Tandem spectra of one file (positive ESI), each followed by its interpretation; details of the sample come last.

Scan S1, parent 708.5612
57.070  4; 59.050  26 C3H7O+; 93.064  4
171.138  56 C10H19O2+; 199.168  15 C12H23O2+; 227.201  100 C14H27O2+
255.231  20 C16H31O2+; 283.262  54 C18H35O2+; 293.929  4
321.366  6
What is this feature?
C38H78NO10+; most likely C38H74O10 as [M+NH4]+. No structure assigned. (p = 0.83). Elutes at 562 s.
Ranked candidates for C38H74O10 [M+NH4]+: CCCCCCCCCCCC(=O)OCCOCCOCCOCCOCCOCCOCCOC(=O)CCCCCCCCCCC: 0.30; CCCCCCCCCCCCCCCC(=O)OCCOCCOCCOCCOCCOCCOCCOC(=O)CCCCCCC: 0.27; not listed: 0.43

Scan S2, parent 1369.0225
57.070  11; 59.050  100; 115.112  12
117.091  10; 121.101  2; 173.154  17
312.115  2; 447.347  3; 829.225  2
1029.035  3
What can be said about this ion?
By mass alone: 173.154 C10H21O2+, 117.091 C6H13O2+, 115.112 C7H15O+, 59.050 C3H7O+, 57.070 C4H9+. Elutes at 563 s.

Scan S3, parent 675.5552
71.086  18 C5H11+; 81.070  16 C6H9+; 83.086  15 C6H11+
85.101  13 C6H13+; 95.085  15 C7H11+; 135.117  27 C10H15+
149.132  24 C11H17+; 161.132  14 C12H17+; 163.148  13 C12H19+
247.242  20 C18H31+; 265.252  44 C18H33O+; 283.263  40 C18H35O2+
357.279  100 C24H37O2+; 358.282  13
Which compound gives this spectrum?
C42H75O6+; most likely C42H74O6 as [M+H]+. No structure assigned. (p = 0.71). Elutes at 559 s.
Ranked candidates for C42H74O6 [M+H]+: CCCCCCC(O)CCCCCCCCCCC(=O)OC1CCC2(C)C(C1)CC(O)C1C2CCC2(C)C(C(C)CCC(=O)O)CCC12 (in silico): 0.06; CCCCCCC(O)CCCCCCCCCCC(=O)OC1CCC2(C)C(CCC3C2CC(O)C2(C)C(C(C)CCC(=O)O)CCC32)C1 (in silico): 0.04; not listed: 0.90

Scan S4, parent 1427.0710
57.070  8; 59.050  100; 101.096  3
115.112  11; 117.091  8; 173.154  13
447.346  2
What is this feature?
By mass alone: 173.154 C10H21O2+, 117.091 C6H13O2+, 115.112 C7H15O+, 59.050 C3H7O+, 57.070 C4H9+. Elutes at 570 s.

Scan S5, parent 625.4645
59.050  15 C3H7O+; 61.952  1; 113.058  1 C4H10NaO2+
117.091  2 C6H13O2+; 376.248  2; 550.147  2
586.113  2; 625.465  100 C34H66NaO8+ precursor
What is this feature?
Tentatively CCCCCCCCCCCC(=O)OCCOCCOCCOCCOCCOC(=O)CCCCCCCCCCC or a related isomer (C34H66O8, [M+Na]+). Likely class: Fatty Acyls. This ion alone may not settle the call. (p = 0.51). Elutes at 566 s.

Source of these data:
Species: Homo sapiens
Acquired on: Q Exactive
Study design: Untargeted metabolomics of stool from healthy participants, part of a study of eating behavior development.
Extract: ethanol-water (9:1)
Method: C18 RP-UHPLC, Q Exactive, positive mode
Material: stool
Clinical group: healthy
Project: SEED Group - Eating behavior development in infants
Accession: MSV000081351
